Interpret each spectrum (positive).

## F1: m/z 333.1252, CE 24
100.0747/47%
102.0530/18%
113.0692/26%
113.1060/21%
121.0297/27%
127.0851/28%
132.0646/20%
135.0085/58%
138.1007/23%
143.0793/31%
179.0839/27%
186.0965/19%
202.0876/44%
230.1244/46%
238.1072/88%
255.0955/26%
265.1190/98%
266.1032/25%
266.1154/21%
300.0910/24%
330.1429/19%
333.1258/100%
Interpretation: Low-mass fragments fit 138.1007 C7H12N3+, 132.0646 C5H10NO3+, 113.1060 C6H13N2+, 113.0692 C5H9N2O+. Retention 13.4 min.

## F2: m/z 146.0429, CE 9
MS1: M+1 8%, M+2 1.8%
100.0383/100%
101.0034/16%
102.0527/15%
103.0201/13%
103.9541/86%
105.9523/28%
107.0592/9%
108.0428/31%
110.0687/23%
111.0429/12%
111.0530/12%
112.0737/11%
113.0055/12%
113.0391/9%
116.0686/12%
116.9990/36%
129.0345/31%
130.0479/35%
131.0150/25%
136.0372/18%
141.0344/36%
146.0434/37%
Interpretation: Mass differences fit CO2 to 102.0527, CH2O2 to 100.0383. Low-mass fragments fit 130.0479 C5H8NO3+, 107.0592 C6H7N2+, 100.0383 C4H6NO2+. Retention 13.0 min.

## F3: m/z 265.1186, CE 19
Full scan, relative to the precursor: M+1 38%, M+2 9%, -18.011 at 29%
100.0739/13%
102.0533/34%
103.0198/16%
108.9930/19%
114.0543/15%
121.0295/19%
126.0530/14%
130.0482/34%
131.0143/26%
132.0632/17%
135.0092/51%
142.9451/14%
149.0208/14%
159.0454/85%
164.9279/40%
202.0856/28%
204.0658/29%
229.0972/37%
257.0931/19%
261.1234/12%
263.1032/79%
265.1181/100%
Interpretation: Mass differences fit 2 H2O to 229.0972. Low-mass fragments fit 130.0482 C5H8NO3+, 114.0543 C5H8NO2+, 102.0533 C4H8NO2+. Retention 15.8 min.

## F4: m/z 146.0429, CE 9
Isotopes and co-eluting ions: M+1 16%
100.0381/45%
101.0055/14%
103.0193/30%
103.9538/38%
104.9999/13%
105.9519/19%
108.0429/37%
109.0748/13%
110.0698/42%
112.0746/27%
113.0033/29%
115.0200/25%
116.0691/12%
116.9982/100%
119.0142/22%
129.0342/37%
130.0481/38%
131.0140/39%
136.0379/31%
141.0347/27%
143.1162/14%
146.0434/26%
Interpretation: Mass differences fit CH2O2 to 100.0381. Low-mass fragments fit 130.0481 C5H8NO3+, 100.0381 C4H6NO2+. Retention 13.6 min.

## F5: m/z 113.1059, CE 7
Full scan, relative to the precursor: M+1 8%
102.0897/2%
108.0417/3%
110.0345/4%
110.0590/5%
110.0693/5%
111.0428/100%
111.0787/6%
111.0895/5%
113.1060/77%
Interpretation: Ion formula probably C6H13N2+. May be an in-source fragment. Much of the strong signal is not assigned to this ion. Retention 13.9 min.

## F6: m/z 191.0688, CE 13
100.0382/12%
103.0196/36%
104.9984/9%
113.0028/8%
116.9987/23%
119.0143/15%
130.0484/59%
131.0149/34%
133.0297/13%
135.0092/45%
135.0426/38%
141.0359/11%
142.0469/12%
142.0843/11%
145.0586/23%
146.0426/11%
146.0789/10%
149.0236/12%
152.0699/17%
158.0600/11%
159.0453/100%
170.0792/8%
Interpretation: No confident match or formula. Retention 15.4 min.

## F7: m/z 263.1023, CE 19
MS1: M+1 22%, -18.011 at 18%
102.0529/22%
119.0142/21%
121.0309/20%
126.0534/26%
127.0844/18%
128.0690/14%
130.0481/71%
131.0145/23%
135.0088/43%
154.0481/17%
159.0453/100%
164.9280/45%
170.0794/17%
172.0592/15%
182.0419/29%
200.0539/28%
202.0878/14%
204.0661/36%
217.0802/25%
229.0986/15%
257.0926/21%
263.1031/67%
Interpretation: Low-mass fragments fit 130.0481 C5H8NO3+. Retention 14.0 min.

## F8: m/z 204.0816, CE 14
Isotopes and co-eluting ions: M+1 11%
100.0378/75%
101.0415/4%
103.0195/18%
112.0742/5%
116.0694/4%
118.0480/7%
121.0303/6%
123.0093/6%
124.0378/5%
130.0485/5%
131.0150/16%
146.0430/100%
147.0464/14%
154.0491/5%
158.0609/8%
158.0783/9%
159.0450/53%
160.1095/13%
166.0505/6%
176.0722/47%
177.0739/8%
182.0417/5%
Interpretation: Unknown. Retention 13.0 min.

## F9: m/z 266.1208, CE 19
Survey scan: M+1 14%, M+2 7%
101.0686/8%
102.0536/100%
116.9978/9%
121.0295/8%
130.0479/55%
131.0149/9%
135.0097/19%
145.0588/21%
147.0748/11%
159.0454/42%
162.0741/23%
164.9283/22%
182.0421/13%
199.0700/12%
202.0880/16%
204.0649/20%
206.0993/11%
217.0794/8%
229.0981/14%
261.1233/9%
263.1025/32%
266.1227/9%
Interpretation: Mass differences fit C2H4O2 to 206.0993. Low-mass fragments fit 147.0748 C5H11N2O3+, 145.0588 C5H9N2O3+, 130.0479 C5H8NO3+, 102.0536 C4H8NO2+. Retention 15.3 min.

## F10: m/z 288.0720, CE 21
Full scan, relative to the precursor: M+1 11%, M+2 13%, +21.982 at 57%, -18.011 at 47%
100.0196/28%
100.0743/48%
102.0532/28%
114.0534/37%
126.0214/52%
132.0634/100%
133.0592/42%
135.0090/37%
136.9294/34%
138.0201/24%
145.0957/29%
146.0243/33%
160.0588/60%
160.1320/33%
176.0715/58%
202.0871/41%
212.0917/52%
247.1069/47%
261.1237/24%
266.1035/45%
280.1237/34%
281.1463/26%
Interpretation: Low-mass fragments fit 145.0957 C6H13N2O2+, 114.0534 C5H8NO2+, 102.0532 C4H8NO2+. Retention 13.1 min.

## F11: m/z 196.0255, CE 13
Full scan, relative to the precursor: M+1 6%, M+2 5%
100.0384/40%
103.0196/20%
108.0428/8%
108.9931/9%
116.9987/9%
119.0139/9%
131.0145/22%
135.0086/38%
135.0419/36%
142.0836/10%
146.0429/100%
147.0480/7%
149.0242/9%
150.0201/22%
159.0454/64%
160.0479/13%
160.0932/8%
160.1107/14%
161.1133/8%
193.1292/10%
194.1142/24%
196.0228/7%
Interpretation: Mass differences fit CH2O2 to 150.0201. Low-mass fragments fit 100.0384 C4H6NO2+. Retention 12.9 min.

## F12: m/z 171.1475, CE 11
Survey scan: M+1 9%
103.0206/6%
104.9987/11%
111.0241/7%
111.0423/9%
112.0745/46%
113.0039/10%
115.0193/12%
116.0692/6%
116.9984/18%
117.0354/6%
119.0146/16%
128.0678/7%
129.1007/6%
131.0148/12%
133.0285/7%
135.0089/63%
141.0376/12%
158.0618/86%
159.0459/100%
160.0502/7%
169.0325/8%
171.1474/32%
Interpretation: Mass differences fit C3H9N to 112.0745. Retention 13.4 min.

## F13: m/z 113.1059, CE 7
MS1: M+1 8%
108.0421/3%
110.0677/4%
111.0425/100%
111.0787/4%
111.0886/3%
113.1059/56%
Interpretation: Ion formula probably C6H13N2+. May be an in-source fragment. Much of the strong signal is not assigned to this ion. Retention 14.5 min.

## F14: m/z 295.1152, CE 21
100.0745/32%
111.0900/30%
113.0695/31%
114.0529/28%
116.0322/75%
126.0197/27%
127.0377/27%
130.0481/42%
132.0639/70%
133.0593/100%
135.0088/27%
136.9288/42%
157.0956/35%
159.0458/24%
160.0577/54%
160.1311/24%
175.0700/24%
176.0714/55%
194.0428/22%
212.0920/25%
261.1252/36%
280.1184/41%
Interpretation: Low-mass fragments fit 132.0639 C5H10NO3+, 130.0481 C5H8NO3+, 113.0695 C5H9N2O+, 111.0900 C6H11N2+. Retention 13.2 min.

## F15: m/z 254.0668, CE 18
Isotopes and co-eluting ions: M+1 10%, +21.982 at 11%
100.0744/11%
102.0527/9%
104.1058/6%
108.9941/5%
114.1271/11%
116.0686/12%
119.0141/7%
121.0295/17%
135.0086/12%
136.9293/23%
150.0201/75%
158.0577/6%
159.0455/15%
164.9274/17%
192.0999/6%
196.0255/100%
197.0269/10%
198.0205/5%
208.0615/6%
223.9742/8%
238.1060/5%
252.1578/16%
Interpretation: Ranked ion formulas (unconfirmed): C8H16NO6S+, score 0.27. Low-mass fragments fit 114.1271 C7H16N+, 104.1058 C5H14NO+. Retention 13.0 min.

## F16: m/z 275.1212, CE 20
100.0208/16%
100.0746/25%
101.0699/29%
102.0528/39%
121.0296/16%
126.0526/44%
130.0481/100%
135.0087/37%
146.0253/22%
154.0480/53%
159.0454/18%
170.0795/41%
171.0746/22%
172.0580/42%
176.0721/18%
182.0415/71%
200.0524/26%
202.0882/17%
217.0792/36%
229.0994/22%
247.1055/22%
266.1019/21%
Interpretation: Low-mass fragments fit 171.0746 C7H11N2O3+, 130.0481 C5H8NO3+, 101.0699 C4H9N2O+. Retention 13.1 min.

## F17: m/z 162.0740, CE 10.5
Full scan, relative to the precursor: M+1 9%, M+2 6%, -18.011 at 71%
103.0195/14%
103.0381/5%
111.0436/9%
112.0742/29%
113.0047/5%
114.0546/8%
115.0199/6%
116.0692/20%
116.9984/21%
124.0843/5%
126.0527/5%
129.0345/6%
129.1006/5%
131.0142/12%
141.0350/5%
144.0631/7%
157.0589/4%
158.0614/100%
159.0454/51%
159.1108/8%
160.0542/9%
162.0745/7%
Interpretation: Ion formula probably C6H12NO4+. The call may need more than this one scan. Much of the strong signal is not assigned to this ion. Retention 14.4 min.

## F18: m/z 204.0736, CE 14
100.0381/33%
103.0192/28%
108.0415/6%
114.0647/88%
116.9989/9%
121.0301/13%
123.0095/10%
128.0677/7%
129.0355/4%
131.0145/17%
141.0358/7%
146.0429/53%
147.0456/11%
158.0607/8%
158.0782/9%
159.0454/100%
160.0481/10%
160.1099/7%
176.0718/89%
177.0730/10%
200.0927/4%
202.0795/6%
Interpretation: Low-mass fragments fit 114.0647 C4H8N3O+, 100.0381 C4H6NO2+. Retention 13.5 min.

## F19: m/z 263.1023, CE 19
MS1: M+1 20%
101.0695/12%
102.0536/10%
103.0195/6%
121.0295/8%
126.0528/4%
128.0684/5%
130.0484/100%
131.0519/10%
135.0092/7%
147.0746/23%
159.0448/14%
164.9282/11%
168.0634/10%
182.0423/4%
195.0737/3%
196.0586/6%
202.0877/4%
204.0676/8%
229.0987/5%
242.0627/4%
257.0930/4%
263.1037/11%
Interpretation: Ranked ion formulas (unconfirmed): C13H15N2O4+, score 0.08. Low-mass fragments fit 147.0746 C5H11N2O3+, 130.0484 C5H8NO3+, 102.0536 C4H8NO2+, 101.0695 C4H9N2O+. Retention 14.7 min.

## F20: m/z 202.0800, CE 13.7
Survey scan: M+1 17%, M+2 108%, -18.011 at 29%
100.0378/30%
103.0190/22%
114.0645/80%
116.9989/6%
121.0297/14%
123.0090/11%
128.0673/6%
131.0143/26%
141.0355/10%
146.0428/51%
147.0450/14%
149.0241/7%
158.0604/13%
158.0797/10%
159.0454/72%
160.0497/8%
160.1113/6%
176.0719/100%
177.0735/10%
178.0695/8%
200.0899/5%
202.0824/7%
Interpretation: Low-mass fragments fit 114.0645 C4H8N3O+, 100.0378 C4H6NO2+. Retention 13.7 min.

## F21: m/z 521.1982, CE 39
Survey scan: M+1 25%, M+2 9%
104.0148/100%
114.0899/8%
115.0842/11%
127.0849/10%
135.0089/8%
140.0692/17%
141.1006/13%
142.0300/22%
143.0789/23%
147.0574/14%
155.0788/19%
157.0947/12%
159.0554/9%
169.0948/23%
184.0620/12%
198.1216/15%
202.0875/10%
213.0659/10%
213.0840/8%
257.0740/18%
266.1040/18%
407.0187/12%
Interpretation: Not annotated. Retention 13.6 min.

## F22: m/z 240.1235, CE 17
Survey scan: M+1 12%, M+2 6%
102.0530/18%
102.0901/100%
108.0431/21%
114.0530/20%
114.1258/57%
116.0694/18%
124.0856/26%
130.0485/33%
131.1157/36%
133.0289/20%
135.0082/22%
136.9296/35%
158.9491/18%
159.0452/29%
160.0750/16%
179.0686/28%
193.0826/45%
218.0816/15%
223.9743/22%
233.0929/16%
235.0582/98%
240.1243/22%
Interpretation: Low-mass fragments fit 130.0485 C5H8NO3+, 124.0856 C6H10N3+, 116.0694 C5H10NO2+, 114.1258 C7H16N+. Retention 14.8 min.

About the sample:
Source: Homo sapiens
MS platform: Agilent 6550 QTOF
Run details: method: HILIC positive mode; material: follicular fluid; fertility status: Control; sample source: Follicular fluid
Title: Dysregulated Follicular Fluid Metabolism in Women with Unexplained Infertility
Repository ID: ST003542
